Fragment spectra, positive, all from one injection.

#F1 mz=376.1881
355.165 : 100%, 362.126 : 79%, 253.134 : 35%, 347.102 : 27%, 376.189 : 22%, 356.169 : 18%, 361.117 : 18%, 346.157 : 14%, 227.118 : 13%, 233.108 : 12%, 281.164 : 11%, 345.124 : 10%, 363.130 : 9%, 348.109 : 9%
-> Tentative composition C20H22N7O+. Much of the strong signal is not assigned to this ion. Observed at 17.9 min.

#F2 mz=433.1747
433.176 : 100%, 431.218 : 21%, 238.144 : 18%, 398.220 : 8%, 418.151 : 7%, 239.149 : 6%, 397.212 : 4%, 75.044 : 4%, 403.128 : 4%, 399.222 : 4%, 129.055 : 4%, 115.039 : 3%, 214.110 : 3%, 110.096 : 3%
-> Fragments with one fitting formula: 129.055 C6H9O3+, 115.039 C5H7O3+, 110.096 C7H12N+, 75.044 C3H7O2+. Observed at 17.9 min.

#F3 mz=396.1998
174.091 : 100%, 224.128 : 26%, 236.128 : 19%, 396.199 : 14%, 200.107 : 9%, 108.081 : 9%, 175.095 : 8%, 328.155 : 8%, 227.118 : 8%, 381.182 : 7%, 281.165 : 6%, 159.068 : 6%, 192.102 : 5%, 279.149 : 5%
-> Ion C23H27N2O4+, likely [M+H]+ of C23H26N2O4; structure open. What was isolated is the M+1 isotope of that ion. (p = 0.79). Observed at 17.9 min.

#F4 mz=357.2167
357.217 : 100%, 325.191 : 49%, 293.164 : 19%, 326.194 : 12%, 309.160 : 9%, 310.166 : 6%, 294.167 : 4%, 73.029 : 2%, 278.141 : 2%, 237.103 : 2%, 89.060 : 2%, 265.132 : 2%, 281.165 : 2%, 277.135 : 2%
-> Formula candidates: C21H29N2O3+ (score 0.49, explains 68%). Neutral losses: CH4O to 325.191. Observed at 17.9 min.

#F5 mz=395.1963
174.091 : 100% [C11H12NO+], 395.197 : 85% [C23H27N2O4+ precursor], 224.128 : 24% [C12H18NO3+], 236.128 : 21% [C13H18NO3+], 279.149 : 14% [C18H19N2O+], 200.107 : 10% [C13H14NO+], 328.154 : 9% [C19H22NO4+], 393.181 : 9%, 108.081 : 9% [C7H10N+], 281.165 : 8% [C18H21N2O+], 227.118 : 8% [C14H15N2O+], 381.180 : 8% [C22H25N2O4+], 380.173 : 7%, 192.102 : 7% [C11H14NO2+]
-> Ion C23H27N2O4+, likely [M+H]+ of C23H26N2O4; structure open. (p = 0.87). Observed at 18.0 min.

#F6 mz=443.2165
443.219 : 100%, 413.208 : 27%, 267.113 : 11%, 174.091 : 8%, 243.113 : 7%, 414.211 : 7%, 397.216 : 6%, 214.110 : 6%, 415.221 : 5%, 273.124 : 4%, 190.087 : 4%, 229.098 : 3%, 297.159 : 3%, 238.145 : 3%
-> Formula candidates: C24H31N2O6+ (score 0.11, explains 85%). Neutral losses: CO to 415.221, CH2O to 413.208, C6H10O4 to 297.159. Observed at 18.0 min.

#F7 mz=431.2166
431.217 : 100% [C23H31N2O6+ precursor], 238.144 : 77% [C13H20NO3+], 398.219 : 28%, 397.212 : 23%, 129.055 : 15% [C6H9O3+], 214.110 : 15% [C13H14N2O+•], 413.207 : 15% [C23H29N2O5+], 110.097 : 15% [C7H12N+], 239.148 : 15%, 429.247 : 13%, 75.044 : 12% [C3H7O2+], 383.197 : 11% [C22H27N2O4+], 115.039 : 10% [C5H7O3+], 190.087 : 9% [C11H12NO2+]
-> [M+H]+ of C23H30N2O6; a weak lead is CCC1CN2CCC3(OO)C(=Nc4cccc(OC)c43)C2CC1C(=COC)C(=O)OC or something close to it. Likely class: Corynanthean-type alkaloids. (p = 0.51). Observed at 18.0 min.
Structure candidates for C23H30N2O6 [M+H]+, most likely first: 17% CCC1CN2CCC3(OO)C(=Nc4cccc(OC)c43)C2CC1C(=COC)C(=O)OC | 83% something else

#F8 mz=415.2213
415.223 : 100% [C23H31N2O5+ precursor], 190.086 : 38% [C11H12NO2+], 397.212 : 25% [C23H29N2O4+], 214.110 : 22% [C13H14N2O+•], 383.196 : 21% [C22H27N2O4+], 398.218 : 12%, 255.149 : 8% [C16H19N2O+], 226.143 : 6% [C12H20NO3+], 110.097 : 6% [C7H12N+], 384.200 : 5%, 175.062 : 5%, 269.165 : 5% [C17H21N2O+], 215.113 : 5%, 413.205 : 4%
-> Likely 7-Hydroxymitragynine, CCC1CN2CCC3(O)C(=Nc4cccc(OC)c43)C2CC1C(=COC)C(=O)OC or a close isomer (C23H30N2O5, [M+H]+). Likely class: Corynanthean-type alkaloids. (p = 0.71). Observed at 18.0 min.

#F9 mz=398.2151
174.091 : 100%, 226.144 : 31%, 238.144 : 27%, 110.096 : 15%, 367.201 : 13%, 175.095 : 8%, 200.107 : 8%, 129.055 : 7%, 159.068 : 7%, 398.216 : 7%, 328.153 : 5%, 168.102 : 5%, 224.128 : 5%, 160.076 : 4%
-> Ion C23H29N2O4+, likely [M+H]+ of C23H28N2O4; structure open. What was isolated is the M+1 isotope of that ion. (p = 0.80). Observed at 18.0 min.

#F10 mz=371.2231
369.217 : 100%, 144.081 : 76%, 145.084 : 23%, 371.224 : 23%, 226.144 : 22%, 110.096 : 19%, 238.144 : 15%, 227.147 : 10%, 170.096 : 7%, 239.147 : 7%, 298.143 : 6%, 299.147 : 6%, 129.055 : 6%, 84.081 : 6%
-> Fragments with one fitting formula: 170.096 C12H12N+, 144.081 C10H10N+, 110.096 C7H12N+, 84.081 C5H10N+. Observed at 18.0 min.

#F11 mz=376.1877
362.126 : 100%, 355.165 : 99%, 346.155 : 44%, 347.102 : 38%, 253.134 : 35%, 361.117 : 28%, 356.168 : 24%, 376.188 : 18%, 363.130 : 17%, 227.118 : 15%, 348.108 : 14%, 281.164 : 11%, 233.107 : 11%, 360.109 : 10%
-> Tentative composition C20H22N7O+. Much of the strong signal is not assigned to this ion. Observed at 18.0 min.

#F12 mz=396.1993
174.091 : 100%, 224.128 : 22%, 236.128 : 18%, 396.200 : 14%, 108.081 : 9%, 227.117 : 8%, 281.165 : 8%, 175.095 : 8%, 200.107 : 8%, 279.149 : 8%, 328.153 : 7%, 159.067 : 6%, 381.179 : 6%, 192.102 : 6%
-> Ion C23H27N2O4+, likely [M+H]+ of C23H26N2O4; structure open. What was isolated is the M+1 isotope of that ion. (p = 0.78). Observed at 18.0 min.

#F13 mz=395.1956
395.197 : 100% [C23H27N2O4+ precursor], 174.091 : 89% [C11H12NO+], 224.128 : 23% [C12H18NO3+], 236.128 : 17% [C13H18NO3+], 279.149 : 13% [C18H19N2O+], 393.182 : 10%, 380.173 : 9%, 108.081 : 9% [C7H10N+], 381.179 : 8% [C22H25N2O4+], 200.107 : 8% [C13H14NO+], 227.118 : 7% [C14H15N2O+], 281.165 : 7% [C18H21N2O+], 192.102 : 6% [C11H14NO2+], 328.154 : 6% [C19H22NO4+]
-> Ion C23H27N2O4+, likely [M+H]+ of C23H26N2O4; structure open. (p = 0.87). Observed at 18.0 min.

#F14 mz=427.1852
427.186 : 100% [C23H27N2O6+ precursor], 190.086 : 48% [C11H12NO2+], 383.198 : 21% [C22H27N2O4+], 395.160 : 20% [C22H23N2O5+], 297.124 : 20% [C17H17N2O3+], 110.097 : 17% [C7H12N+], 399.192 : 16% [C22H27N2O5+], 271.144 : 11% [C16H19N2O2+], 279.149 : 9% [C18H19N2O+], 70.066 : 7% [C4H8N+], 240.160 : 7% [C13H22NO3+], 367.165 : 7% [C21H23N2O4+], 299.176 : 7% [C18H23N2O2+], 307.144 : 6% [C19H19N2O2+]
-> Ion C23H27N2O6+, likely [M+H]+ of C23H26N2O6; structure open. (p = 0.88). Observed at 18.0 min.

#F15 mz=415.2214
415.223 : 100% [C23H31N2O5+ precursor], 214.110 : 41% [C13H14N2O+•], 190.086 : 31% [C11H12NO2+], 383.196 : 21% [C22H27N2O4+], 397.212 : 20% [C23H29N2O4+], 398.217 : 11%, 269.165 : 11% [C17H21N2O+], 110.096 : 10% [C7H12N+], 215.113 : 7%, 174.091 : 7% [C11H12NO+], 384.199 : 6%, 226.143 : 5% [C12H20NO3+], 255.149 : 4% [C16H19N2O+], 162.091 : 4% [C10H12NO+]
-> Likely 7-Hydroxymitragynine, CCC1CN2CCC3(O)C(=Nc4cccc(OC)c43)C2CC1C(=COC)C(=O)OC or a close isomer (C23H30N2O5, [M+H]+). Likely class: Corynanthean-type alkaloids. (p = 0.72). Observed at 18.0 min.

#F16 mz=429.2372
429.239 : 100% [C24H33N2O5+ precursor], 190.086 : 32% [C11H12NO2+], 110.097 : 14% [C7H12N+], 383.197 : 12% [C22H27N2O4+], 427.185 : 9%, 271.144 : 8% [C16H19N2O2+], 70.066 : 6% [C4H8N+], 238.143 : 5% [C13H20NO3+], 240.159 : 4% [C13H22NO3+], 299.175 : 4% [C18H23N2O2+], 384.199 : 4%, 401.208 : 4% [C22H29N2O5+], 395.159 : 3%, 162.054 : 3%
-> [M+H]+ of C24H32N2O5; a weak lead is CCC1CN2CCC3(O)C(=Nc4cccc(OC)c43)C2CCC1C(=COC)C(=O)OC or something close to it. (p = 0.50). Observed at 18.1 min.

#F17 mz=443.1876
443.186 : 100% [C19H32NaO10+ precursor], 257.100 : 35% [C10H18NaO6+], 368.208 : 13%, 283.116 : 11% [C12H20NaO6+], 187.097 : 8% [C9H15O4+], 200.107 : 8%, 155.070 : 6% [C8H11O3+], 238.142 : 6%, 258.102 : 4%, 415.222 : 4%, 397.210 : 4%, 413.205 : 3%, 190.085 : 3%, 226.142 : 3%
-> Ion C19H32NaO10+, likely [M+Na]+ of C19H32O10; structure open. Likely class: Carboxylic acids and derivatives. Another ion of the same compound would help confirm this. (p = 0.89). Observed at 18.1 min.

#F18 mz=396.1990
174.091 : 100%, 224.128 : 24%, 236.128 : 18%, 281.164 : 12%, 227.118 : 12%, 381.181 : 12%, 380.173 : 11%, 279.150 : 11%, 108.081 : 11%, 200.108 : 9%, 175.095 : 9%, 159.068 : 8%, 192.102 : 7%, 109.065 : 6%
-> Ion C23H27N2O4+, likely [M+H]+ of C23H26N2O4; structure open. What was isolated is the M+1 isotope of that ion. (p = 0.79). Observed at 18.1 min.

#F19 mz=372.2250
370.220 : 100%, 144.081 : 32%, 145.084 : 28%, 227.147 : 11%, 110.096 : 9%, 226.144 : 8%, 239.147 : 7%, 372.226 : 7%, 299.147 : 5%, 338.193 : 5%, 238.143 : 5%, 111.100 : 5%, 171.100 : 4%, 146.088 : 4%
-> Fragments with one fitting formula: 144.081 C10H10N+, 110.096 C7H12N+. Observed at 18.1 min.

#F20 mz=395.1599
174.091 : 100% [C11H12NO+], 395.158 : 69% [C22H23N2O5+ precursor], 224.128 : 23% [C12H18NO3+], 393.181 : 22%, 279.149 : 18% [C18H19N2O+], 380.174 : 17%, 236.128 : 16% [C13H18NO3+], 379.126 : 14%, 381.179 : 14%, 227.118 : 13% [C14H15N2O+], 281.164 : 10% [C18H21N2O+], 108.081 : 9% [C7H10N+], 200.107 : 7% [C13H14NO+], 159.067 : 7%
-> Ion C22H23N2O5+, likely [M+H]+ of C22H22N2O5; structure open. (p = 0.83). Observed at 18.1 min.

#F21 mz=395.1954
395.198 : 100% [C23H27N2O4+ precursor], 174.091 : 74% [C11H12NO+], 379.128 : 16%, 224.128 : 15% [C12H18NO3+], 236.128 : 14% [C13H18NO3+], 380.174 : 14% [C22H24N2O4+•], 279.149 : 13% [C18H19N2O+], 381.180 : 10% [C22H25N2O4+], 393.181 : 9%, 227.118 : 8% [C14H15N2O+], 281.165 : 8% [C18H21N2O+], 108.081 : 6% [C7H10N+], 328.154 : 6% [C19H22NO4+], 363.133 : 5%
-> Ion C23H27N2O4+, likely [M+H]+ of C23H26N2O4; structure open. (p = 0.86). Observed at 18.1 min.

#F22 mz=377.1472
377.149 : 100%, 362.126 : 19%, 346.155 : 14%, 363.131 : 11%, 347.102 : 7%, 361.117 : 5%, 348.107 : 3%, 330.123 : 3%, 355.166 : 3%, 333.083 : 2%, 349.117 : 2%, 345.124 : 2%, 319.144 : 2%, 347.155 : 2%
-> Tentative composition C22H21N2O4+. Another ion of the same compound would help confirm this. Observed at 18.1 min.

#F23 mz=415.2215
415.223 : 100% [C23H31N2O5+ precursor], 214.110 : 44% [C13H14N2O+•], 190.086 : 34% [C11H12NO2+], 383.196 : 22% [C22H27N2O4+], 397.212 : 19% [C23H29N2O4+], 398.217 : 12%, 269.164 : 12% [C17H21N2O+], 110.097 : 11% [C7H12N+], 215.113 : 7%, 174.091 : 7% [C11H12NO+], 384.197 : 5%, 186.092 : 5% [C12H12NO+], 162.092 : 5% [C10H12NO+], 191.090 : 4%
-> Likely 7-Hydroxymitragynine, CCC1CN2CCC3(O)C(=Nc4cccc(OC)c43)C2CC1C(=COC)C(=O)OC or a close isomer (C23H30N2O5, [M+H]+). Likely class: Corynanthean-type alkaloids. (p = 0.72). Observed at 18.1 min.

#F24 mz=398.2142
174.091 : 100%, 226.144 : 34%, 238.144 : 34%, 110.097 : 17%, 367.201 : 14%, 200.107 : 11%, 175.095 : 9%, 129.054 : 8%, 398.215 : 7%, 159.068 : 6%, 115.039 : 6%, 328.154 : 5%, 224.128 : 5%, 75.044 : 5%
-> Tentative composition C23H29N2O4+. What was isolated is the M+1 isotope of that ion. (p = 0.76). Observed at 18.1 min.

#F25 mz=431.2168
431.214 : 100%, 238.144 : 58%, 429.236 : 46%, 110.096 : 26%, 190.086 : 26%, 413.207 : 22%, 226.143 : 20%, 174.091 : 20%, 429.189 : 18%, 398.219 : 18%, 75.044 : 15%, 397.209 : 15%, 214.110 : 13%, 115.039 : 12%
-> Neutral losses: H2O to 413.207. Fragments with one fitting formula: 115.039 C5H7O3+, 110.096 C7H12N+, 75.044 C3H7O2+. Observed at 18.1 min.

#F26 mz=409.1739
409.176 : 100% [C23H25N2O5+ precursor], 369.217 : 18%, 377.149 : 14% [C22H21N2O4+], 391.166 : 12% [C23H23N2O4+], 349.155 : 8% [C21H21N2O3+], 75.044 : 7% [C3H7O2+], 144.081 : 5% [C10H10N+], 379.165 : 5% [C22H23N2O4+], 335.139 : 5% [C20H19N2O3+], 378.153 : 5%, 321.160 : 4% [C20H21N2O2+], 392.167 : 4%, 376.142 : 4% [C22H20N2O4+•], 370.221 : 3%
-> Ion C23H25N2O5+, likely [M+H]+ of C23H24N2O5; structure open. A better scan would help confirm this. (p = 0.84). Observed at 18.1 min.

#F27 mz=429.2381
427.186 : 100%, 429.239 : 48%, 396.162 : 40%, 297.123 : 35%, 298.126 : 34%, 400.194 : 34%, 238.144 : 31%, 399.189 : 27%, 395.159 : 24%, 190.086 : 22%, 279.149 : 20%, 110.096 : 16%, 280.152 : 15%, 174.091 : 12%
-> Ion formula C24H33N2O5+; adduct and structure open. A better scan would help confirm this. Observed at 18.1 min.

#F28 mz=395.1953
174.091 : 100% [C11H12NO+], 395.198 : 94% [C23H27N2O4+ precursor], 379.128 : 47%, 224.128 : 21% [C12H18NO3+], 236.128 : 18% [C13H18NO3+], 380.132 : 16%, 363.134 : 16%, 349.117 : 11%, 380.174 : 11% [C22H24N2O4+•], 279.149 : 10% [C18H19N2O+], 347.102 : 10%, 393.181 : 10%, 361.116 : 9%, 227.117 : 9% [C14H15N2O+]
-> Ion C23H27N2O4+, likely [M+H]+ of C23H26N2O4; structure open. (p = 0.82). Observed at 18.1 min.

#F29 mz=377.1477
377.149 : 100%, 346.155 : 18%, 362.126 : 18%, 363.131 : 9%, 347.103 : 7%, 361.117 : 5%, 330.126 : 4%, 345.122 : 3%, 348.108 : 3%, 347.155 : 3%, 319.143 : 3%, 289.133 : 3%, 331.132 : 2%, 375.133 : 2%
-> Tentative composition C22H21N2O4+. Another ion of the same compound would help confirm this. Observed at 18.1 min.

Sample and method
Sample origin: Mitragyna speciosa
Acquired on: Q Exactive Plus
Material: leaf
Strain: red vein
Method: positive mode, Q Exactive Plus
Study: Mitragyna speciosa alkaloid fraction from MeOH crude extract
